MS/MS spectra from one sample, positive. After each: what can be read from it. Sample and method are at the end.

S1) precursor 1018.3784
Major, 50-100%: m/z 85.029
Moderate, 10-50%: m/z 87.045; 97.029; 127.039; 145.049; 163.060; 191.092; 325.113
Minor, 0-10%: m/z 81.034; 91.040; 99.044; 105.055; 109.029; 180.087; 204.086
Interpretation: Small ions: 127.039 C6H7O3+, 109.029 C6H5O2+, 105.055 C4H9O3+, 97.029 C5H5O2+, 91.040 C3H7O3+, 87.045 C4H7O2+, 85.029 C4H5O2+, 81.034 C5H5O+. CE 27.5.

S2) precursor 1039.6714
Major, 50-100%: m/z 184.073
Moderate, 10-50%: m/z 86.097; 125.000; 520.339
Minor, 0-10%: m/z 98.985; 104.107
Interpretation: Best ion formula, uncertain: C52H101N2O14P2+. CE 27.5.
Peaks:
  m/z 86.097 C5H12N+
  m/z 98.985 H4O4P+
  m/z 104.107 C5H14NO+
  m/z 125.000 C2H6O4P+
  m/z 184.073 C5H15NO4P+

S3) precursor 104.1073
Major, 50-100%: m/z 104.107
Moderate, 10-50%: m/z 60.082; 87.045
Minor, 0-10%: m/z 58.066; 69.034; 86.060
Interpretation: Choline, C[N+](C)(C)CCO; C5H14NO, [M]+. No standard was run. CE 27.5.

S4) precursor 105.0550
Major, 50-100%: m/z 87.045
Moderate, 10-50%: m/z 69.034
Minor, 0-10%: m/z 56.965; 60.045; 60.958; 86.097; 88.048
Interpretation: C4H9O3+; most likely C4H8O3 as [M+H]+. No structure assigned. CE 27.5.
Candidates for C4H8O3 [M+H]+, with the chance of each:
  4-Hydroxybutyric acid, O=C(O)CCCO (0.11)
  other (0.89)
Peaks:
  m/z 69.034 C4H5O+
  m/z 87.045 C4H7O2+

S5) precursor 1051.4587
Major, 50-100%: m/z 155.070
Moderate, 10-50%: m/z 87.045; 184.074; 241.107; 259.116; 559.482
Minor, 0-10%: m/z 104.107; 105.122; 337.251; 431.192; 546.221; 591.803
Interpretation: C48H75O25+; most likely C48H74O25 as [M+H]+. No structure assigned. CE 27.5.
Candidates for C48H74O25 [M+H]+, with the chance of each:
  CC(O)CC(=O)OC(C)CC(=O)OC(C)CC(=O)OC(C)CC(=O)OC(C)CC(=O)OC(C)CC(=O)OC(C)CC(=O)OC(C)CC(=O)OC(C)CC(=O)OC(C)CC(=O)OC(C)CC(=O)OC(C)CC(=O)O (in silico) (0.17)
  other (0.83)
Peaks:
  m/z 87.045 C4H7O2+
  m/z 155.070 C8H11O3+
  m/z 184.074 C9H12O4+•
  m/z 241.107 C12H17O5+
  m/z 431.192 C20H31O10+

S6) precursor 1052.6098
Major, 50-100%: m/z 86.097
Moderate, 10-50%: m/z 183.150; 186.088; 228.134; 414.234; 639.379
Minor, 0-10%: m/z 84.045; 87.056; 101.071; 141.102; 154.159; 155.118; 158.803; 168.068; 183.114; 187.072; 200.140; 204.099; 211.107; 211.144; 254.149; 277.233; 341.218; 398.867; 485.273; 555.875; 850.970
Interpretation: Small ions: 141.102 C7H13N2O+, 101.071 C4H9N2O+, 87.056 C3H7N2O+, 86.097 C5H12N+, 84.045 C4H6NO+. Often a marker: 86.097 (leucine or isoleucine immonium); isomers are possible. CE 27.5.

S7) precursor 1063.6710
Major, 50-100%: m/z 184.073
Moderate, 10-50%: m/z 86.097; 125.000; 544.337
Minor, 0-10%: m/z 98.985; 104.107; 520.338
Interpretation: Small ions: 104.107 C5H14NO+, 86.097 C5H12N+. CE 27.5.

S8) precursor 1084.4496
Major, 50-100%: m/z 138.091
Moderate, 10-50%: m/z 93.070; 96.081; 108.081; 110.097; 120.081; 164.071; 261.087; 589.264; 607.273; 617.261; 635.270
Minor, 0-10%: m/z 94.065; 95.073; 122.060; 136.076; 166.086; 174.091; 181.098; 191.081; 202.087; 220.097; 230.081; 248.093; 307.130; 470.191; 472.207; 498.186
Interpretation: Small ions: 138.091 C8H12NO+, 136.076 C8H10NO+, 122.060 C7H8NO+, 120.081 C8H10N+, 110.097 C7H12N+, 108.081 C7H10N+, 96.081 C6H10N+, 94.065 C6H8N+, 93.070 C7H9+. Often a marker: 120.081 (phenylalanine immonium); isomers are possible. CE 27.5.

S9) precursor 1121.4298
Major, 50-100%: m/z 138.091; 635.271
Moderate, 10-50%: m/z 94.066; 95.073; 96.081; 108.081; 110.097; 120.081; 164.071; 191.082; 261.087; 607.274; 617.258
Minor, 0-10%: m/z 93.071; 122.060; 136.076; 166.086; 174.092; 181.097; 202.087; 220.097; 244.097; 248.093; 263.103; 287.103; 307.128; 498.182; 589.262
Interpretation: Small ions: 138.091 C8H12NO+, 136.076 C8H10NO+, 122.060 C7H8NO+, 120.081 C8H10N+, 110.097 C7H12N+, 108.081 C7H10N+, 96.081 C6H10N+, 94.066 C6H8N+, 93.071 C7H9+. Often a marker: 120.081 (phenylalanine immonium); isomers are possible. CE 27.5.

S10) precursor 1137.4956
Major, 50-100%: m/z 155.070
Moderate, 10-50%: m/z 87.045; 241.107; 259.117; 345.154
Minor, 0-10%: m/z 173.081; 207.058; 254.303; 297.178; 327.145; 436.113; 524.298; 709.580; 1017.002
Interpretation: Small ions: 155.070 C8H11O3+, 87.045 C4H7O2+. CE 27.5.

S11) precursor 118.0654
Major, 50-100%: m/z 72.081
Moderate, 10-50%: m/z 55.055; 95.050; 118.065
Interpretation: Best ion formula, uncertain: C8H8N+. Some main peaks are unassigned, so the spectrum may be mixed. CE 27.5.

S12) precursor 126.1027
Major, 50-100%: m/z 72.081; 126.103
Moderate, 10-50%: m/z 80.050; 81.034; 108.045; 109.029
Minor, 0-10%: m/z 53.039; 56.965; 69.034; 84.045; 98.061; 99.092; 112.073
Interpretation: C6H12N3+; most likely C6H11N3 as [M+H]+. No structure assigned. CE 27.5.
Peaks:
  m/z 53.039 C4H5+
  m/z 72.081 C4H10N+
  m/z 80.050 C5H6N+
  m/z 99.092 C5H11N2+
  m/z 126.103 C6H12N3+ precursor

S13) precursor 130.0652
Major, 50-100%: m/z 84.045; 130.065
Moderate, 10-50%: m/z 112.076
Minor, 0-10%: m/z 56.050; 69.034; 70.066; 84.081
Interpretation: No annotation. CE 27.5.

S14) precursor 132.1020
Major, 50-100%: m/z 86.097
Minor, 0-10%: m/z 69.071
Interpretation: [M+H]+ of C6H13NO2; a weak lead is Isoleucine, CCC(C)C(N)C(=O)O or something close to it. CE 27.5.
Candidates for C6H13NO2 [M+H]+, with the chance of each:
  Isoleucine, CCC(C)C(N)C(=O)O (0.53)
  Leucine, CC(C)CC(N)C(=O)O (0.09)
  Norleucine, CCCCC(N)C(=O)O (0.03)
  other (0.35)
Peaks:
  m/z 86.097 C5H12N+

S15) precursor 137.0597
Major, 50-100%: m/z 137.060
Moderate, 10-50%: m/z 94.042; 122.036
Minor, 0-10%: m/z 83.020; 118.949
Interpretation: C8H9O2+; most likely C8H8O2 as [M+H]+. No structure assigned. CE 27.5.
Candidates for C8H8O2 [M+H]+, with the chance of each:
  1,4-dimethoxycyclohexa-1,3-dien-5-yne, COc1c#cc(OC)cc1 (0.14)
  7-methyl-2H-furo[2,3-c]pyran, CC1=C2OCC=C2C=CO1 (0.06)
  5-methyl-2H-furo[2,3-c]pyran, CC1=CC2=CCOC2=CO1 (0.06)
  6-methoxy-2-oxabicyclo[2.2.2]octa-1(6),4,7-triene, COc1cc2ccc1OC2 (0.04)
  other (0.70)
Peaks:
  m/z 94.042 C6H6O+•
  m/z 122.036 C7H6O2+•
  m/z 137.060 C8H9O2+ precursor

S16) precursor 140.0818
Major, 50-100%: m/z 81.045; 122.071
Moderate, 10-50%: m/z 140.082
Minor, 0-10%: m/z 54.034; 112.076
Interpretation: Likely 4-Amino-5-hydroxymethyl-2-methylpyrimidine, Cc1ncc(CO)c(=N)[nH]1 (C6H9N3O, [M+H]+). CE 27.5.
Candidates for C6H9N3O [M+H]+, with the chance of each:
  4-Amino-5-hydroxymethyl-2-methylpyrimidine, Cc1ncc(CO)c(=N)[nH]1 (0.80)
  other (0.20)
Peaks:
  m/z 54.034 C3H4N+
  m/z 81.045 C4H5N2+
  m/z 122.071 C6H8N3+
  m/z 140.082 C6H10N3O+ precursor

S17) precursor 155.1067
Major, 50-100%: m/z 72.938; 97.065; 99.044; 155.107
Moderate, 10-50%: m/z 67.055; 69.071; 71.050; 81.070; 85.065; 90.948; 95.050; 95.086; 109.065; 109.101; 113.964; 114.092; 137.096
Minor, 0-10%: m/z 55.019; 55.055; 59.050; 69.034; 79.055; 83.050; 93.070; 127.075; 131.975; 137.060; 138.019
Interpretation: C9H15O2+; most likely C9H14O2 as [M+H]+. No structure assigned. CE 27.5.
Peaks:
  m/z 55.019 C3H3O+
  m/z 55.055 C4H7+
  m/z 59.050 C3H7O+
  m/z 67.055 C5H7+
  m/z 69.034 C4H5O+
  m/z 69.071 C5H9+
  m/z 71.050 C4H7O+
  m/z 79.055 C6H7+
  m/z 81.070 C6H9+
  m/z 83.050 C5H7O+
  m/z 85.065 C5H9O+
  m/z 93.070 C7H9+
  m/z 95.050 C6H7O+
  m/z 95.086 C7H11+
  m/z 97.065 C6H9O+
  m/z 99.044 C5H7O2+
  m/z 109.065 C7H9O+
  m/z 109.101 C8H13+
  m/z 127.075 C7H11O2+
  m/z 137.096 C9H13O+
  m/z 155.107 C9H15O2+ precursor

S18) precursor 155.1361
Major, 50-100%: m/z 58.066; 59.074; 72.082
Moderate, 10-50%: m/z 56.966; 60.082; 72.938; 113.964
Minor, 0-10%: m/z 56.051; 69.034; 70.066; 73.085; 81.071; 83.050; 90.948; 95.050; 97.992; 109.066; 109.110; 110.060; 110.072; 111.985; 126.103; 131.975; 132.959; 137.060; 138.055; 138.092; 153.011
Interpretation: Unknown. CE 27.5.

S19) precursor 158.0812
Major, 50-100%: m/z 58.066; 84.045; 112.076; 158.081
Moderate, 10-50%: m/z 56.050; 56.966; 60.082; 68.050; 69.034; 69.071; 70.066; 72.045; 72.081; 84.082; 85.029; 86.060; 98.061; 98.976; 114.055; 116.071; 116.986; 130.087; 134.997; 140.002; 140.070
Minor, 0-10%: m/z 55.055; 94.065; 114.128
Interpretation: Best ion formula, uncertain: C7H12NO3+. The call may need more than this one scan. CE 27.5.
Peaks:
  m/z 55.055 C4H7+
  m/z 56.050 C3H6N+
  m/z 58.066 C3H8N+
  m/z 60.082 C3H10N+
  m/z 68.050 C4H6N+
  m/z 69.034 C4H5O+
  m/z 69.071 C5H9+
  m/z 70.066 C4H8N+
  m/z 72.045 C3H6NO+
  m/z 72.081 C4H10N+
  m/z 84.045 C4H6NO+
  m/z 84.082 C5H10N+
  m/z 85.029 C4H5O2+
  m/z 86.060 C4H8NO+
  m/z 94.065 C6H8N+
  m/z 98.061 C5H8NO+
  m/z 112.076 C6H10NO+
  m/z 114.055 C5H8NO2+
  m/z 116.071 C5H10NO2+
  m/z 130.087 C6H12NO2+
  m/z 140.070 C7H10NO2+
  m/z 158.081 C7H12NO3+ precursor

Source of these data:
Organism listed for the study: Physcomitrium patens
Instrument: Q Exactive
Data set: Reference metabolome of Physcomitrium patens, several tissues, redundant spectra removed
